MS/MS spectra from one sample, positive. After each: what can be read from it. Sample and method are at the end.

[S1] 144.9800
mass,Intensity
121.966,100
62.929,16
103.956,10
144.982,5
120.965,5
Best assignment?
Reads as inorganic or metal-containing ion. Elutes at 10.6 min.

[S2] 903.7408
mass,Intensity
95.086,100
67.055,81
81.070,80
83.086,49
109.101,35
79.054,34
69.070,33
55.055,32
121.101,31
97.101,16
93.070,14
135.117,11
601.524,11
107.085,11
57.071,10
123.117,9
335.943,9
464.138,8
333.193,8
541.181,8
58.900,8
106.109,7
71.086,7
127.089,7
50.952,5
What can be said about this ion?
Small ions: 135.117 C10H15+, 123.117 C9H15+, 121.101 C9H13+, 109.101 C8H13+, 107.085 C8H11+, 97.101 C7H13+, 95.086 C7H11+, 93.070 C7H9+, 83.086 C6H11+, 81.070 C6H9+, 79.054 C6H7+, 71.086 C5H11+, 69.070 C5H9+, 67.055 C5H7+, 55.055 C4H7+. Formula: undetermined. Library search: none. Elutes at 10.6 min.

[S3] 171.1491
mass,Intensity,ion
171.149,100,C9H19N2O+ (precursor)
89.071,87,C3H9N2O+ (loss of C6H10)
72.045,53,C3H6NO+ (loss of C6H13N)
116.972,27,
83.086,12,C6H11+ (loss of C3H8N2O)
87.977,6,
67.068,5,
Identity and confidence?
[M+H]+ of C9H18N2O; best candidate, uncertain: 3-Cyclohexyl-1,1-dimethylurea, CN(C)C(=O)NC1CCCCC1. Elutes at 10.6 min.
Ranked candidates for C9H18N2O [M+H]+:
  3-Cyclohexyl-1,1-dimethylurea, CN(C)C(=O)NC1CCCCC1 0.57
  none of these 0.43

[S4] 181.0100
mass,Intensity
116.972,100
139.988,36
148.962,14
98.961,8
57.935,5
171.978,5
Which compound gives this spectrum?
Reads as inorganic or metal-containing ion. Elutes at 11.0 min.

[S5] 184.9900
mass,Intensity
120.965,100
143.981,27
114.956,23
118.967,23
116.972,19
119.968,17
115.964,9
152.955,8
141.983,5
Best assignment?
Reads as inorganic or metal-containing ion. Elutes at 11.0 min.

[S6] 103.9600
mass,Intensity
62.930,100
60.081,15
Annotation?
Reads as inorganic or metal-containing ion. A better scan would help confirm this. Elutes at 10.9 min.

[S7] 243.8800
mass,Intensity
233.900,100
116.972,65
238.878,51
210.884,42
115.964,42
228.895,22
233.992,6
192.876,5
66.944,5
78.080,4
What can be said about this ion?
Reads as inorganic or metal-containing ion. Elutes at 11.1 min.

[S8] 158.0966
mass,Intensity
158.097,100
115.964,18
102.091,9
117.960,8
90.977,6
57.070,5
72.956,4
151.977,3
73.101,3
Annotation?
Reads as inorganic or metal-containing ion. A better scan would help confirm this. Elutes at 10.8 min.

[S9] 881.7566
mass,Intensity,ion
95.086,100,C7H11+
69.070,81,C5H9+
81.070,77,C6H9+
57.070,75,C4H9+
97.101,67,C7H13+
67.055,59,C5H7+
83.086,58,C6H11+
71.086,56,C5H11+
109.101,52,C8H13+
121.101,44,C9H13+
85.101,37,C6H13+
599.497,33,
55.055,30,C4H7+
135.117,29,C10H15+
93.070,28,C7H9+
111.117,27,C8H15+
123.117,15,C9H15+
107.086,13,C8H11+
247.242,12,C18H31+
881.760,11,C55H102NaO6+ (precursor)
577.517,10,
756.284,10,
265.254,10,C18H33O+
653.728,10,
137.133,9,C10H17+
149.133,8,C11H17+
180.838,7,
What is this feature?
Likely formula C55H102O6 ([M+Na]+, ion C55H102NaO6+). Elutes at 10.9 min.

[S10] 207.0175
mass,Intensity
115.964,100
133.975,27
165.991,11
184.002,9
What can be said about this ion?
Reads as inorganic or metal-containing ion. A better scan would help confirm this. Elutes at 10.9 min.

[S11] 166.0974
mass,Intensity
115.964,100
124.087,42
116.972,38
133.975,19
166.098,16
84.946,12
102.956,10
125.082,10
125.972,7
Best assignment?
Ion formula C8H12N3O+; adduct and structure open. A better scan would help confirm this. Some main peaks are unassigned, so the spectrum may be mixed. Elutes at 10.7 min.

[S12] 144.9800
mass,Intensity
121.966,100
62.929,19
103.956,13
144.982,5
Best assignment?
Reads as inorganic or metal-containing ion. A better scan would help confirm this. Elutes at 11.1 min.

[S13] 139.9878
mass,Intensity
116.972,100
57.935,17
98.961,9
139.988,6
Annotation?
Reads as inorganic or metal-containing ion. Elutes at 10.6 min.

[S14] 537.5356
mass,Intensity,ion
282.279,100,C18H36NO+
299.305,21,C18H39N2O+
281.295,20,C18H37N2+
283.282,8,
241.944,4,
Identity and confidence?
Tentatively N-[2-(hexadecanoylamino)ethyl]hexadecanamide, CCCCCCCCCCCCCCCC(=O)NCCNC(=O)CCCCCCCCCCCCCCC or a related isomer (C34H68N2O2, [M+H]+). Class: Fatty Acyls. Elutes at 10.8 min.
Ranked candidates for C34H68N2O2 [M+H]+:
  N-[2-(hexadecanoylamino)ethyl]hexadecanamide, CCCCCCCCCCCCCCCC(=O)NCCNC(=O)CCCCCCCCCCCCCCC 0.68
  none of these 0.32

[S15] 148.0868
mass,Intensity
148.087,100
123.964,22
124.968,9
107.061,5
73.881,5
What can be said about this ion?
Ion formula C8H10N3+; adduct and structure open. A better scan would help confirm this. Elutes at 10.9 min.

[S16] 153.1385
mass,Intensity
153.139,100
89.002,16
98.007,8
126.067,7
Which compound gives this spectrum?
Ion formula probably C9H17N2+. Elutes at 10.8 min.

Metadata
Organism or sample type: Mus musculus
MS platform: Q Exactive
Preparation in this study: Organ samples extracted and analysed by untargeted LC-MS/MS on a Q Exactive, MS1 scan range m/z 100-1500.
Sex: female
Material: lung
Data set: ABX 3D Mouse Plates 22-28
Tags: 3DMouse
